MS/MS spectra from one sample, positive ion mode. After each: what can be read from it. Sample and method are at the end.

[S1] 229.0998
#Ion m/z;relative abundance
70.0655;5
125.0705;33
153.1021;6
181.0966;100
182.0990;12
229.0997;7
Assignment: Tentatively cyclo(methionylpropyl), CSCCC1NC(=O)C2CCCN2C1=O or a related isomer (C10H16N2O2S, [M+H]+). Confidence 0.60. Eluted at 69 s.
Possible structures for C10H16N2O2S [M+H]+ (probability): cyclo(methionylpropyl), CSCCC1NC(=O)C2CCCN2C1=O: 60%; none of these: 40%
Peak formulas, by exact mass: 229.0997 C10H17N2O2S+ precursor; 181.0966 C9H13N2O2+ loss of CH4S; 153.1021 C8H13N2O+ loss of C2H4OS; 125.0705 C6H9N2O+ loss of C4H8OS; 70.0655 C4H8N+ loss of C6H9NO2S

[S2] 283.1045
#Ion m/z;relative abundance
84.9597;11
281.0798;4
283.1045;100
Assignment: Best ion formula, uncertain: C14H16N2NaO3+. This scan alone may not settle the call. Eluted at 109 s.

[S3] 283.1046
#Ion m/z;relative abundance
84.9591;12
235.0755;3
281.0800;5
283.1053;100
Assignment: Best ion formula, uncertain: C14H16N2NaO3+. This scan alone may not settle the call. Eluted at 111 s.

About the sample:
Organism: Burkholderia
Instrument: impact
Sample metadata: extract: ethyl acetate; medium: LB; time: 24 h
Study: Burkholderia trimethoprim LB
